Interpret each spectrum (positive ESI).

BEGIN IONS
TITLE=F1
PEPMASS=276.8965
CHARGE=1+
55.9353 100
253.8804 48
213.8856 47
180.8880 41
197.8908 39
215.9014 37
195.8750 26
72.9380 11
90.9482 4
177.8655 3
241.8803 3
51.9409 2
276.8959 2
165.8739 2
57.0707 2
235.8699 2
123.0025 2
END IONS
Likely inorganic or metal-containing ion. Confidence 0.80. Eluted at 15 s. Collision energy 60.

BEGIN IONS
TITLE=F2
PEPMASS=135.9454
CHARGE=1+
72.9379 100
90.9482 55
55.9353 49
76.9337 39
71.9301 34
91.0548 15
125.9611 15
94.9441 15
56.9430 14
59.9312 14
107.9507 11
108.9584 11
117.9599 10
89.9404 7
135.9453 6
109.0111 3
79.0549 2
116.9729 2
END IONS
Likely inorganic or metal-containing ion. Confidence 0.80. Eluted at 13 s. Collision energy 60.

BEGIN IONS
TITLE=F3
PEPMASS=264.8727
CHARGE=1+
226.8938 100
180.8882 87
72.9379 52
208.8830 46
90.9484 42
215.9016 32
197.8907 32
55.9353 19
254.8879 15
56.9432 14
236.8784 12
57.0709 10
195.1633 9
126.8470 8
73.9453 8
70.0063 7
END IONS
Likely inorganic or metal-containing ion. Confidence 0.80. Eluted at 15 s. Collision energy 60.

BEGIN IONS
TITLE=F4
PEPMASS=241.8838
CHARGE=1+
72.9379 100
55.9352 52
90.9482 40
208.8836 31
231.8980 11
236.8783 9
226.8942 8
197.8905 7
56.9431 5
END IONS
Likely inorganic or metal-containing ion. Confidence 0.80. Eluted at 7 s. Collision energy 60.

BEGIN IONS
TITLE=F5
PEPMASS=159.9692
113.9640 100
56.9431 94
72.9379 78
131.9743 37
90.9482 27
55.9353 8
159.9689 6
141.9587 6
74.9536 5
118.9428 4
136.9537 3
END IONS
Likely inorganic or metal-containing ion. Confidence 0.80. Eluted at 14 s. Collision energy 60.

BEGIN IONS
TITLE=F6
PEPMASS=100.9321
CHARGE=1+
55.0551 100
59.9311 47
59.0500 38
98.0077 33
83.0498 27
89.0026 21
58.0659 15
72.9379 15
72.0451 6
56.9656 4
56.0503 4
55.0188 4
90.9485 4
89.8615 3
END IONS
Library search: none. Formula: undetermined. Mass differences fit CO to 72.9379. Eluted at 9 s. Collision energy 60.

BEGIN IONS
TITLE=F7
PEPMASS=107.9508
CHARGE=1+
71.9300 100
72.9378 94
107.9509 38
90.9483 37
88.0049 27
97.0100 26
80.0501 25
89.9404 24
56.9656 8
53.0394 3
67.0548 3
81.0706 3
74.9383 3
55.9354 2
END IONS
Likely inorganic or metal-containing ion. Confidence 0.80. Eluted at 1 s. Collision energy 60.

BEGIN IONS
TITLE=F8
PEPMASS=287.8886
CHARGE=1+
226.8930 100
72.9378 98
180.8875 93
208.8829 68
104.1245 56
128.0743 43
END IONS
Likely inorganic or metal-containing ion. Confidence 0.80. Eluted at 16 s. Collision energy 60.

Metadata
Organism or sample type: Rattus norvegicus
Acquired on: Thermo Q Exactive Orbitrap
Health: CCl4-induced liver fibrosis
Material: feces
Time: 2 weeks
Dose: 100 mg/kg body weight
This injection: treatment: 40% CCl4 + corn oil(Two times each week); chromatography: Reversed phase; ACQUITY UPLC HSS T3 (100 x 2.1mm, 1.8um)
Title: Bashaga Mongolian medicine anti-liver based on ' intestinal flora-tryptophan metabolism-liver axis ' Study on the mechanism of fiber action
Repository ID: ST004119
